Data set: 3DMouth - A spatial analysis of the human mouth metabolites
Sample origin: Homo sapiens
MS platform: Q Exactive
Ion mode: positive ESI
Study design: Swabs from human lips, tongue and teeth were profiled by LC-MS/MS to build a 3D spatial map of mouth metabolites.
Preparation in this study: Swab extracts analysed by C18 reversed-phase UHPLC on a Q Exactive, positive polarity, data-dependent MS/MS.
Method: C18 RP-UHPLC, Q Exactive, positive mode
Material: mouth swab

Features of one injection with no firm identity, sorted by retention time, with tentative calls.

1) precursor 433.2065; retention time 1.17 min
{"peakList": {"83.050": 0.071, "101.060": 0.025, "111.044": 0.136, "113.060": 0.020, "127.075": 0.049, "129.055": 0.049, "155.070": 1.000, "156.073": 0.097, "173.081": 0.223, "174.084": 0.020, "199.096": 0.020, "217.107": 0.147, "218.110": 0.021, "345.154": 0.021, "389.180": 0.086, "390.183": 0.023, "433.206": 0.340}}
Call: [M+H]+ of C20H32O10; best candidate, uncertain: 1,4,7,14,17,20-hexaoxacyclohexacosane-8,13,21,26-tetrone, O=C1CCCCC(=O)OCCOCCOC(=O)CCCCC(=O)OCCOCCO1. (p = 0.67).
Peak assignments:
- 83.050 C5H7O+
- 111.044 C6H7O2+
- 127.075 C7H11O2+
- 129.055 C6H9O3+
- 173.081 C8H13O4+
- 217.107 C10H17O5+
- 389.180 C18H29O9+
- 433.206 precursor
Structure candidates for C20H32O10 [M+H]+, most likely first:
- 1,4,7,14,17,20-hexaoxacyclohexacosane-8,13,21,26-tetrone, O=C1CCCCC(=O)OCCOCCOC(=O)CCCCC(=O)OCCOCCO1 0.67
- not listed 0.33

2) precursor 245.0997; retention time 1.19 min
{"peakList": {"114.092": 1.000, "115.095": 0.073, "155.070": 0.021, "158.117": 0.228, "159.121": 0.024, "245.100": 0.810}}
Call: Best ion formula, uncertain: C10H14N4NaO2+. A better scan would help confirm this. (p = 0.62).
Peak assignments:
- 114.092 C6H12NO+
- 245.100 precursor

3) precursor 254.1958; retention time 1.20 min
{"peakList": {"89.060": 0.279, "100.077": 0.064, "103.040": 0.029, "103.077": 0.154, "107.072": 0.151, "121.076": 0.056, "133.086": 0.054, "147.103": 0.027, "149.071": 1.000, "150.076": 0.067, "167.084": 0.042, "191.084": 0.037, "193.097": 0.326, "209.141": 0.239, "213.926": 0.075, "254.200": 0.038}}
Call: Best ion formula, uncertain: C11H28NO5+. A better scan would help confirm this. Some main peaks are unassigned, so the spectrum may be mixed.

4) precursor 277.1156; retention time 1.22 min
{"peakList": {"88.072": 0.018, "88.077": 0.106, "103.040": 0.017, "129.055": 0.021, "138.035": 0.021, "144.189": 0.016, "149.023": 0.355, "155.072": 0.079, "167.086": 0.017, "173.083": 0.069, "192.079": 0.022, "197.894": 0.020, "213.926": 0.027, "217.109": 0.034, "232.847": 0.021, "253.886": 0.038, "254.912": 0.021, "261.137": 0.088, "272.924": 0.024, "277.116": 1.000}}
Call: [M+Na]+ of C12H18N2O4; a weak lead is Cc1ccc(NC(=O)OCCOCCO)cc1N or something close to it. This ion alone may not settle the call. (p = 0.50).
Peak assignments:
- 88.077 C4H10NO+
- 103.040 C4H7O3+
- 129.055 C6H9O3+
- 149.023 C8H5O3+
- 173.083 C8H13O4+
- 277.116 precursor

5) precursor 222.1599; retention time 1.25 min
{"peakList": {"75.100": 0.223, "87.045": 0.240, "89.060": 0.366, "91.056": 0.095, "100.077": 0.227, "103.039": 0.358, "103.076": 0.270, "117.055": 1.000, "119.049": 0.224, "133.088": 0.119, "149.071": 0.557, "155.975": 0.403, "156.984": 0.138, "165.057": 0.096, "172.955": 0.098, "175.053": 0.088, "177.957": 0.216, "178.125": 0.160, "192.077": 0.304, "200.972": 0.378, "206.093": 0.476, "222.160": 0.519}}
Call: C12H20N3O+; most likely C12H19N3O as [M+H]+. No structure assigned. Some main peaks are unassigned, so the spectrum may be mixed.

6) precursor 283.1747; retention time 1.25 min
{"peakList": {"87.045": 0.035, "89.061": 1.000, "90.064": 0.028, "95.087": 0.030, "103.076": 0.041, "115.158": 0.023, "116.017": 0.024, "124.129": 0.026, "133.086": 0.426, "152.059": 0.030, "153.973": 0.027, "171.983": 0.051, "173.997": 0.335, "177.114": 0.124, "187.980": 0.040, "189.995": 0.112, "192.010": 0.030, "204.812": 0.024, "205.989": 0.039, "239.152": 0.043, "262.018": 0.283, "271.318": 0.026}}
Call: [M+H]+ of C12H26O7; best candidate, uncertain: Hexaethylene glycol, OCCOCCOCCOCCOCCOCCO. (p = 0.69).
Peak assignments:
- 89.061 C4H9O2+
- 103.076 C5H11O2+
- 177.114 C8H17O4+
- 239.152 C10H23O6+
Structure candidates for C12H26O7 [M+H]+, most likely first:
- Hexaethylene glycol, OCCOCCOCCOCCOCCOCCO 0.69
- not listed 0.31

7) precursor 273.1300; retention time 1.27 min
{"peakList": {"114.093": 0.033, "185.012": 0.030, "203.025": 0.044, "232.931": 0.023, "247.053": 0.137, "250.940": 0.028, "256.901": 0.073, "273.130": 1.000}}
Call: Best ion formula, uncertain: C11H22NaO6+. This ion alone may not settle the call.

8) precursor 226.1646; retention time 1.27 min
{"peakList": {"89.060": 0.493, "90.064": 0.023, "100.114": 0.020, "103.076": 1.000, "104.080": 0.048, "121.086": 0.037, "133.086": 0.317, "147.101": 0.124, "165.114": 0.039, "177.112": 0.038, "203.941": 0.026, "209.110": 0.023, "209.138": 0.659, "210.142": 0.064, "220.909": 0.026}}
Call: [M+NH4]+ of C9H20O5, probably COCCOCCOCCOCCO. (p = 0.81).
Peak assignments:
- 89.060 C4H9O2+
- 103.076 C5H11O2+ (*CCOCCOC)
- 147.101 C7H15O3+ (*CCOCCOCCOC)
- 209.138 C9H21O5+
Structure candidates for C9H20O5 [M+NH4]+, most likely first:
- COCCOCCOCCOCCO 0.81
- not listed 0.19
